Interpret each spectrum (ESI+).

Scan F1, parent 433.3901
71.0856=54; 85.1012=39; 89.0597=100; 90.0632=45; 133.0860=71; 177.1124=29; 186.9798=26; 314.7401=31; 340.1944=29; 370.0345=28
Tentative composition C25H53O5+. This scan alone may not settle the call. Retention 239 s. CE 35.
Annotated peaks: m/z 71.0856 C5H11+; m/z 85.1012 C6H13+
Structure candidates for C25H52O5 [M+H]+, most likely first: 2-[2-[2-(2-heptadecoxyethoxy)ethoxy]ethoxy]ethanol, CCCCCCCCCCCCCCCCCOCCOCCOCCOCCO 11%; 1-[2-[2-[2-(2-pentoxyethoxy)ethoxy]ethoxy]ethoxy]dodecane, CCCCCCCCCCCCOCCOCCOCCOCCOCCCCC 4%; other 85%

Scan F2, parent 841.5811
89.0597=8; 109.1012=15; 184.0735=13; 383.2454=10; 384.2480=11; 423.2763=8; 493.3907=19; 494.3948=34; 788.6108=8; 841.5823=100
Small ions: 109.1012 C8H13+, 89.0597 C4H9O2+. The spectrum may be mixed. Retention 238 s. CE 35.

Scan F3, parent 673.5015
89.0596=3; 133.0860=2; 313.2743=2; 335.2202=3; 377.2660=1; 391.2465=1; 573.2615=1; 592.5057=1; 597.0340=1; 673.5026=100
Tentative composition C39H70NaO7+. Retention 239 s. CE 35.
Annotated peaks: m/z 313.2743 C19H37O3+; m/z 377.2660 C21H38NaO4+; m/z 673.5026 precursor

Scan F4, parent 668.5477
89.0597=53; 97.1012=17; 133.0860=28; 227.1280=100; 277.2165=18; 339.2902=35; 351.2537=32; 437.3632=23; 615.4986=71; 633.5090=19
Tentative composition C39H74NO7+. The spectrum may be mixed. Retention 240 s. CE 35.
Annotated peaks: m/z 97.1012 C7H13+; m/z 227.1280 C12H19O4+; m/z 277.2165 C18H29O2+; m/z 339.2902 C21H39O3+; m/z 351.2537 C21H35O4+; m/z 437.3632 C27H49O4+; m/z 615.4986 C39H67O5+ loss of 2 H2O + NH3; m/z 633.5090 C39H69O6+ loss of H2O + NH3

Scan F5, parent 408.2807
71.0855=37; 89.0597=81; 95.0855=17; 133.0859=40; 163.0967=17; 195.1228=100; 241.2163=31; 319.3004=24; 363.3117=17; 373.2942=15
Small ions: 163.0967 C7H15O4+, 95.0855 C7H11+, 89.0597 C4H9O2+, 71.0855 C5H11+. The spectrum may be mixed. Retention 239 s. CE 35.

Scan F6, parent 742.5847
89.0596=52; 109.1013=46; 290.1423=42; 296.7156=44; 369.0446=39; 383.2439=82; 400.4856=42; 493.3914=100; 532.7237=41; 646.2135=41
Small ions: 109.1013 C8H13+, 89.0596 C4H9O2+. Retention 239 s. CE 35.

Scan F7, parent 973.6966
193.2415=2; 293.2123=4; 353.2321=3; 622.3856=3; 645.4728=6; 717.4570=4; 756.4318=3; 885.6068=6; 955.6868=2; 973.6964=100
Precursor loses H2O to 955.6868. Retention 238 s. CE 35.

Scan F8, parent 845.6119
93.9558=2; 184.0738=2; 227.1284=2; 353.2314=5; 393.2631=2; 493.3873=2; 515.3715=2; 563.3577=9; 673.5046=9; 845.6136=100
Unassigned. Retention 238 s. CE 35.

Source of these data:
Sample origin: Homo sapiens
Instrument: Obitrap ID-X Tribrid
Sample: method: reversed-phase C18, positive ESI, lipidomics; time: 2-10 days (fresh, pre-placement); material: tibial bone; decomposition stage: Fresh; clinical group: deceased body donor
Project: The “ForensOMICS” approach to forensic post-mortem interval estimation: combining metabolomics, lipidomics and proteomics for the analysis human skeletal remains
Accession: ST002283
